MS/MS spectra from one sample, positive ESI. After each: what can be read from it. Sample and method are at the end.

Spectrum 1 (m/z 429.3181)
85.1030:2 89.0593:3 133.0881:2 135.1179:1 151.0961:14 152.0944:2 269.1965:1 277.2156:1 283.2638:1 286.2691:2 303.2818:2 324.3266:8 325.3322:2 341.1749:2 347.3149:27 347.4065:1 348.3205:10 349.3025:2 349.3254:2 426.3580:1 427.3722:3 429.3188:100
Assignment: Tentatively Laureth-5, CCCCCCCCCCCCOCCOCCOCCOCCOCCO or a related isomer (C22H46O6, [M+Na]+). This ion alone may not settle the call. Confidence 0.70. Observed at 6.7 min.
Assigned peaks: 429.3188: C22H46NaO6+ precursor; 347.3149: C20H43O4+ (C2H3NaO2 lost); 283.2638: C18H35O2+; 151.0961: C6H15O4+; 135.1179: C10H15+

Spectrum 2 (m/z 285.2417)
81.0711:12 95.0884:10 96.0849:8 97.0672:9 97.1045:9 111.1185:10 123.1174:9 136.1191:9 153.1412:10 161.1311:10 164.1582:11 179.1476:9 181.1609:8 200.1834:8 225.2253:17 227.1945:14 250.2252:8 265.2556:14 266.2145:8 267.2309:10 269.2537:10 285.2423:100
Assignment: Tentative composition C17H33O3+. Observed at 6.6 min.

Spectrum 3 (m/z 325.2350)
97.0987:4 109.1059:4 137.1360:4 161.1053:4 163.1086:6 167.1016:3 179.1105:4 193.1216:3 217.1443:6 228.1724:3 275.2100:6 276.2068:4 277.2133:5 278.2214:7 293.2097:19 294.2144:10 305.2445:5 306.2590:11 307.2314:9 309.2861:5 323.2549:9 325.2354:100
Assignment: Composition C19H33O4+; not identified further. A better scan would help confirm this. Observed at 6.6 min.

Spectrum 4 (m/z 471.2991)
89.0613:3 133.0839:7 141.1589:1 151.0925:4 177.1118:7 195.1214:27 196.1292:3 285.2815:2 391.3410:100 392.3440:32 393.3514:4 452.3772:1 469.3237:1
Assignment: [M+H]+ of C22H46O8S; probably CCCCCCCCCCCCCCOCCOCCOCCOCCOS(=O)(=O)O or a near isomer. Class: Organic sulfuric acids and derivatives. Confidence 0.72. Observed at 6.7 min.
Chance of each structure for C22H46O8S [M+H]+: 72% CCCCCCCCCCCCCCOCCOCCOCCOCCOS(=O)(=O)O; 28% none of these
Assigned peaks: 391.3410: C22H47O5+ (SO3 lost); 177.1118: C8H17O4+

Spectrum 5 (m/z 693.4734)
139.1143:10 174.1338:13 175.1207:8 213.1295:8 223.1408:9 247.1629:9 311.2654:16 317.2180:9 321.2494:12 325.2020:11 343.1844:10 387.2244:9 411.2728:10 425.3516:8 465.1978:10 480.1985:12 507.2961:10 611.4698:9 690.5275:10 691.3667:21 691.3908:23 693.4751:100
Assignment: Tentative composition C34H70NaO12+. This ion alone may not settle the call. Much of the strong signal is not assigned to this ion. Observed at 6.7 min.

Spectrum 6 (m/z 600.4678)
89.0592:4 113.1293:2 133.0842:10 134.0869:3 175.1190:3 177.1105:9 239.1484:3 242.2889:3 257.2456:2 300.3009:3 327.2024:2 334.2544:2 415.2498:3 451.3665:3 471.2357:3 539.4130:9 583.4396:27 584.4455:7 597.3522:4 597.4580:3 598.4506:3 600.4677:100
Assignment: Tentatively Polidocanol, CCCCCCCCCCCCOCCOCCOCCOCCOCCOCCOCCOCCOCCO or a related isomer (C30H62O10, [M+NH4]+). Confidence 0.61. Observed at 6.7 min.
Chance of each structure for C30H62O10 [M+NH4]+: 61% Polidocanol, CCCCCCCCCCCCOCCOCCOCCOCCOCCOCCOCCOCCOCCO; 39% none of these
Assigned peaks: 600.4677: C30H66NO10+ precursor; 583.4396: C30H63O10+ (NH3 lost); 539.4130: C28H59O9+ (C2H7NO lost); 327.2024: C14H31O8+; 257.2456: C16H33O2+; 239.1484: C10H23O6+; 177.1105: C8H17O4+; 89.0592: C4H9O2+

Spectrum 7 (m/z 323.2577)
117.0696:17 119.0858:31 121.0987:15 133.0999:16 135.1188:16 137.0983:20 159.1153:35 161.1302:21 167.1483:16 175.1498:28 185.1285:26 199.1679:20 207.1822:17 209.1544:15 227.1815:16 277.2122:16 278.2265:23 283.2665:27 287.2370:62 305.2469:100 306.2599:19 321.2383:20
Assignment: Precursor loses H2O to 305.2469, 2 H2O to 287.2370. Formula candidates: C20H35O3+ 0.93. Assuming C20H35O3+: peaks explained: 305.2469 C20H33O2+, 287.2370 C20H31O+, 209.1544 C13H21O2+, 199.1679 C12H23O2+, 159.1153 C12H15+, 133.0999 C10H13+, 119.0858 C9H11+, 117.0696 C9H9+. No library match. Observed at 6.6 min.

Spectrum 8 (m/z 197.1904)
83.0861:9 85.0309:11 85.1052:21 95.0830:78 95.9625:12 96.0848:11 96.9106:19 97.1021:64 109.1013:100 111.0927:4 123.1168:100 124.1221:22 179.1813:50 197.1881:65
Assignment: Composition C13H25O+; not identified further. A better scan would help confirm this. Confidence 0.95. Observed at 6.6 min.
Assigned peaks: 197.1881: C13H25O+ precursor; 123.1168: C9H15+ (C4H10O lost); 109.1013: C8H13+ (C5H12O lost); 97.1021: C7H13+; 83.0861: C6H11+

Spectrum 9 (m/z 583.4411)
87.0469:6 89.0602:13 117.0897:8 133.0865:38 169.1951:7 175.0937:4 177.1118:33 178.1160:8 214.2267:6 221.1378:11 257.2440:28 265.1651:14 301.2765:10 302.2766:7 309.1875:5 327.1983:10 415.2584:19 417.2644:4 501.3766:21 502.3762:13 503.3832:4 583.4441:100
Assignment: Tentatively Polidocanol, CCCCCCCCCCCCOCCOCCOCCOCCOCCOCCOCCOCCOCCO or a related isomer (C30H62O10, [M+H]+). Confidence 0.61. Observed at 6.6 min.
Chance of each structure for C30H62O10 [M+H]+: 61% Polidocanol, CCCCCCCCCCCCOCCOCCOCCOCCOCCOCCOCCOCCOCCO; 4% CCCCCCCCCCCCC(O)COCCOCCOCCOCCOCCOCCOCCOCCO; 35% none of these
Assigned peaks: 583.4441: C30H63O10+ precursor; 501.3766: C28H53O7+ (C2H10O3 lost); 327.1983: C14H31O8+; 265.1651: C12H25O6+; 221.1378: C10H21O5+; 177.1118: C8H17O4+; 169.1951: C12H25+; 133.0865: C6H13O3+; 117.0897: C6H13O2+; 89.0602: C4H9O2+

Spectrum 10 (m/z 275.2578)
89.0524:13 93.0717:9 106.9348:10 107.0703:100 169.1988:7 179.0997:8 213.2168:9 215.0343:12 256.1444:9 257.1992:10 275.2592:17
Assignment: Tentative composition C16H35O3+. Confidence 0.68. Observed at 6.7 min.
Chance of each structure for C16H34O3 [M+H]+: 20% 2-(2-dodecoxyethoxy)ethanol, CCCCCCCCCCCCOCCOCCO; 80% none of these
Assigned peaks: 275.2592: C16H35O3+ precursor; 107.0703: C4H11O3+

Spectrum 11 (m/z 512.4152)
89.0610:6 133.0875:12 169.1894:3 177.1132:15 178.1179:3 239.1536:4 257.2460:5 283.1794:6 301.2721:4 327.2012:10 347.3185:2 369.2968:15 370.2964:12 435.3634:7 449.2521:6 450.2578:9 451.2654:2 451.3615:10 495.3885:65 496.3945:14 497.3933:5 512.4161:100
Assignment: Tentatively Dodecylheptaglycol, CCCCCCCCCCCCOCCOCCOCCOCCOCCOCCOCCO or a related isomer (C26H54O8, [M+NH4]+). A better scan would help confirm this. Confidence 0.63. Observed at 6.7 min.
Chance of each structure for C26H54O8 [M+NH4]+: 63% Dodecylheptaglycol, CCCCCCCCCCCCOCCOCCOCCOCCOCCOCCOCCO; 37% none of these
Assigned peaks: 512.4161: C26H58NO8+ precursor; 495.3885: C26H55O8+ (NH3 lost); 451.3615: C24H51O7+ (C2H7NO lost); 327.2012: C14H31O8+; 257.2460: C16H33O2+; 177.1132: C8H17O4+

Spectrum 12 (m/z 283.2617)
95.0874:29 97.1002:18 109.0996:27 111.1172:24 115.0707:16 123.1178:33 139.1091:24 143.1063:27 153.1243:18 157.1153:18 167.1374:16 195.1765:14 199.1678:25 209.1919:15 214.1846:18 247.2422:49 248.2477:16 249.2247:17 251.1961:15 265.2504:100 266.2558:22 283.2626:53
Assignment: Composition C18H35O2+; not identified further. Observed at 6.5 min.

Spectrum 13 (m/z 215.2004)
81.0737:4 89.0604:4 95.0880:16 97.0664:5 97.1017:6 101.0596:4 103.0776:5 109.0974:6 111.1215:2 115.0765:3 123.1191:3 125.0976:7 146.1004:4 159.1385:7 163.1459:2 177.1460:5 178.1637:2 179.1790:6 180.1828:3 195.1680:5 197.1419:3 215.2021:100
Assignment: Likely formula C13H26O2 ([M+H]+, ion C13H27O2+). Observed at 6.6 min.

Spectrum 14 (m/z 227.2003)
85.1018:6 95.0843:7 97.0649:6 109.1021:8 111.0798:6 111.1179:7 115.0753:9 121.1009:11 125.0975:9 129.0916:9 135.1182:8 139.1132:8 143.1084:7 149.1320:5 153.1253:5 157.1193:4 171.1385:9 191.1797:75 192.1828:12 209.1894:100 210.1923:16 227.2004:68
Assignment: Tentatively delta-Tetradecalactone, CCCCCCCCCC1CCCC(=O)O1 or a related isomer (C14H26O2, [M+H]+). Class: Lactones. Confidence 0.51. Observed at 6.5 min.
Chance of each structure for C14H26O2 [M+H]+: 20% delta-Tetradecalactone, CCCCCCCCCC1CCCC(=O)O1; 7% gamma-Tetradecalactone, CCCCCCCCCCC1CCC(=O)O1; 4% 8-heptyloxocan-2-one, CCCCCCCC1CCCCCC(=O)O1; 69% none of these
Assigned peaks: 227.2004: C14H27O2+ precursor; 209.1894: C14H25O+ (H2O lost); 191.1797: C14H23+ (2 H2O lost); 171.1385: C10H19O2+ (C4H8 lost); 149.1320: C11H17+ (C3H10O2 lost); 129.0916: C7H13O2+ (C7H14 lost); 121.1009: C9H13+; 115.0753: C6H11O2+; 111.1179: C8H15+; 111.0798: C7H11O+; 109.1021: C8H13+; 97.0649: C6H9O+; 95.0843: C7H11+; 85.1018: C6H13+

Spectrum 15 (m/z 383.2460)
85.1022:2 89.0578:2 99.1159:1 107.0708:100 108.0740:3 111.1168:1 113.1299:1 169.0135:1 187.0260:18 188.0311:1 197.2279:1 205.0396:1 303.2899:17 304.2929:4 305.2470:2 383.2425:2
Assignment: [M+H]+ of C18H38O6S; probably 2-(2-tetradecoxyethoxy)ethyl hydrogen sulfate, CCCCCCCCCCCCCCOCCOCCOS(=O)(=O)O or a near isomer. Confidence 0.75. Observed at 6.6 min.
Chance of each structure for C18H38O6S [M+H]+: 75% 2-(2-tetradecoxyethoxy)ethyl hydrogen sulfate, CCCCCCCCCCCCCCOCCOCCOS(=O)(=O)O; 25% none of these
Assigned peaks: 383.2425: C18H39O6S+ precursor; 303.2899: C18H39O3+ (SO3 lost); 187.0260: C4H11O6S+; 107.0708: C4H11O3+

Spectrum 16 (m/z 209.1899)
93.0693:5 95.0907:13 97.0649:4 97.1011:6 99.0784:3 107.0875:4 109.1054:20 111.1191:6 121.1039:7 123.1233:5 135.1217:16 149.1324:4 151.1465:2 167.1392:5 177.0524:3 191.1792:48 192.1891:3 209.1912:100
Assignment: Composition C14H25O+; not identified further. A better scan would help confirm this. Observed at 6.6 min.

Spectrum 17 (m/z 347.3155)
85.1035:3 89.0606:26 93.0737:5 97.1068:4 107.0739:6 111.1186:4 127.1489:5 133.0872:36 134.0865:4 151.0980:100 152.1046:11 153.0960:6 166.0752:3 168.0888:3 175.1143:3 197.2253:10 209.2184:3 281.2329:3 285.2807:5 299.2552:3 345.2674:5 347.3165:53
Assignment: Tentative composition C20H43O4+. A better scan would help confirm this. Observed at 6.7 min.

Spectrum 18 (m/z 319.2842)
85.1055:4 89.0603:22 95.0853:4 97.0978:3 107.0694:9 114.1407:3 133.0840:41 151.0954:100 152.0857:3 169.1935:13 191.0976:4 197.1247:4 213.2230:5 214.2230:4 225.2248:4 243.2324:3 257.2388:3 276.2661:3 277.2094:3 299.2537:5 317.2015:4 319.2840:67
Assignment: Likely formula C18H38O4 ([M+H]+, ion C18H39O4+). A better scan would help confirm this. Confidence 0.74. Observed at 6.7 min.
Assigned peaks: 319.2840: C18H39O4+ precursor; 169.1935: C12H25+; 151.0954: C6H15O4+; 107.0694: C4H11O3+

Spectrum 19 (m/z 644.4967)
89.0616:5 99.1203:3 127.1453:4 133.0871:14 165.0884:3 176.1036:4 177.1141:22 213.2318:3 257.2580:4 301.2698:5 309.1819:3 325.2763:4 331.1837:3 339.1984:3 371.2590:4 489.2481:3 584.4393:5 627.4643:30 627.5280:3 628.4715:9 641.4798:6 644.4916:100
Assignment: Composition C32H70NO11+; not identified further. A better scan would help confirm this. Confidence 0.96. Observed at 6.6 min.
Assigned peaks: 644.4916: C32H70NO11+ precursor; 627.4643: C32H67O11+ (NH3 lost); 584.4393: C29H62NO10+ (C3H8O lost)

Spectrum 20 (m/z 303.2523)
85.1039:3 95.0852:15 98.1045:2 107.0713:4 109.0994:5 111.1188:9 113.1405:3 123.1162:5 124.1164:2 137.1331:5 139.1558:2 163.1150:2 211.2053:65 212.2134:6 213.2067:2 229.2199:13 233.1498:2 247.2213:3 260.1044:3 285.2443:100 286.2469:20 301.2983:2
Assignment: A weak lead: MG 14:0, C17H34O4, [M+H]+. Confidence 0.54. Observed at 6.5 min.
Assigned peaks: 285.2443: C17H33O3+ (H2O lost); 211.2053: C14H27O+ (C3H8O3 lost); 137.1331: C10H17+; 123.1162: C9H15+; 95.0852: C7H11+

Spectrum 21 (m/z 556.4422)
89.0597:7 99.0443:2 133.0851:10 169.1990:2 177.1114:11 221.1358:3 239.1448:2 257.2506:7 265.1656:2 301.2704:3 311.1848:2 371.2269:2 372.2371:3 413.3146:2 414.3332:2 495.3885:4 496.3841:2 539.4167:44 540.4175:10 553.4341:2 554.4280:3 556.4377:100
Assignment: Tentatively Octaethylene glycol monododecyl ether, CCCCCCCCCCCCOCCOCCOCCOCCOCCOCCOCCOCCO or a related isomer (C28H58O9, [M+NH4]+). Confidence 0.58. Observed at 6.6 min.
Chance of each structure for C28H58O9 [M+NH4]+: 58% Octaethylene glycol monododecyl ether, CCCCCCCCCCCCOCCOCCOCCOCCOCCOCCOCCOCCO; 42% none of these
Assigned peaks: 556.4377: C28H62NO9+ precursor; 539.4167: C28H59O9+ (NH3 lost); 496.3841: C25H54NO8+ (C3H8O lost); 495.3885: C26H55O8+ (C2H7NO lost); 371.2269: C16H35O9+; 265.1656: C12H25O6+; 177.1114: C8H17O4+; 133.0851: C6H13O3+; 99.0443: C5H7O2+; 89.0597: C4H9O2+

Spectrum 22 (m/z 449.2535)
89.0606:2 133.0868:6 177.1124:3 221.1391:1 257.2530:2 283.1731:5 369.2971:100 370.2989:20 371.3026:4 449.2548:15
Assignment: [M+Na]+ of C20H42O7S; probably 2-[2-(2-tetradecoxyethoxy)ethoxy]ethyl hydrogen sulfate, CCCCCCCCCCCCCCOCCOCCOCCOS(=O)(=O)O or a near isomer. Confidence 0.79. Observed at 6.7 min.
Chance of each structure for C20H42O7S [M+Na]+: 79% 2-[2-(2-tetradecoxyethoxy)ethoxy]ethyl hydrogen sulfate, CCCCCCCCCCCCCCOCCOCCOCCOS(=O)(=O)O; 21% none of these
Assigned peaks: 449.2548: C20H42NaO7S+ precursor; 369.2971: C20H42NaO4+ (SO3 lost); 283.1731: C12H27O7+; 133.0868: C6H13O3+

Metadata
Sample origin: Homo sapiens
MS platform: maXis
Preparation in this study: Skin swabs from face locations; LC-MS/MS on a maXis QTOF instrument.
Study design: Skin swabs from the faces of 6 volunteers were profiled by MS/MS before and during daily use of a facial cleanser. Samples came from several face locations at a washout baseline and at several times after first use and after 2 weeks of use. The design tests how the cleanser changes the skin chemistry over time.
Time: day 1, 24 hours after first use
Treatment: Colgate facial cleanser
Material: facial skin swab
Dataset: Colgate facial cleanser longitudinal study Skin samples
Keywords: Facial cleanser, skin, temporal
